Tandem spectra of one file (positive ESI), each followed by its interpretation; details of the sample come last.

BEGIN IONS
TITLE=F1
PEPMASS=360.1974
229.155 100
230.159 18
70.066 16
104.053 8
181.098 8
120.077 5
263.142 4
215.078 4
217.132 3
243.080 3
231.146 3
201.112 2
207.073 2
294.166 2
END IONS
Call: Ion formula probably C16H30N3O4S+. A better scan would help confirm this. Eluted at 2.3 min.
Peak assignments: m/z 70.066 C4H8N+ | m/z 104.053 C4H10NS+ | m/z 120.077 C3H10N3O2+ | m/z 181.098 C9H13N2O2+ loss of C7H17NO2S | m/z 229.155 C11H21N2O3+ loss of C5H9NOS
Possible structures for C16H29N3O4S [M+H]+ (probability): Met-Pro-Ile, CCC(C)C(NC(=O)C1CCCN1C(=O)C(N)CCSC)C(=O)O: 0.21 | Met-Pro-Leu, CSCCC(N)C(=O)N1CCCC1C(=O)NC(CC(C)C)C(=O)O: 0.04 | none of these: 0.75

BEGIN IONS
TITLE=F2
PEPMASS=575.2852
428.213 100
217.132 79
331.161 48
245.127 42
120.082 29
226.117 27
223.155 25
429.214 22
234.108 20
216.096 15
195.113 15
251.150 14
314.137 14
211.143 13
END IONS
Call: Tentatively NC(=O)CCC(NC(=O)C1CCCN1C(=O)C1CCCN1C(=O)C(N)Cc1ccccc1)C(=O)NC(CO)C(=O)O or a related isomer (C27H38N6O8, [M+H]+). A better scan would help confirm this. Eluted at 2.3 min.
Peak assignments: m/z 120.082 C8H10N+ | m/z 195.113 C10H15N2O2+ | m/z 211.143 C11H19N2O2+ | m/z 234.108 C8H16N3O5+
Possible structures for C27H38N6O8 [M+H]+ (probability): NC(=O)CCC(NC(=O)C1CCCN1C(=O)C1CCCN1C(=O)C(N)Cc1ccccc1)C(=O)NC(CO)C(=O)O: 0.59 | none of these: 0.41

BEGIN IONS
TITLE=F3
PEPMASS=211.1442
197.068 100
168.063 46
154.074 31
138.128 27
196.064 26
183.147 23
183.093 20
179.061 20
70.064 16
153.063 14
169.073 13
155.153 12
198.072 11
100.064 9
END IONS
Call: Ion formula probably C11H19N2O2+. A better scan would help confirm this. Much of the strong signal is not assigned to this ion. Eluted at 2.3 min.

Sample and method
Source: Pseudomonas aeruginosa
Instrument: microTOF LC
Preparation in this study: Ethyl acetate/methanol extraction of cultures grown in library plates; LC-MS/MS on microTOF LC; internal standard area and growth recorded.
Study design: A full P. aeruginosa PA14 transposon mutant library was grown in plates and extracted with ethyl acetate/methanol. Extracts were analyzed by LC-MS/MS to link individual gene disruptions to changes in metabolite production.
Extract: ethyl acetate/methanol
Strain: PA14
Genotype: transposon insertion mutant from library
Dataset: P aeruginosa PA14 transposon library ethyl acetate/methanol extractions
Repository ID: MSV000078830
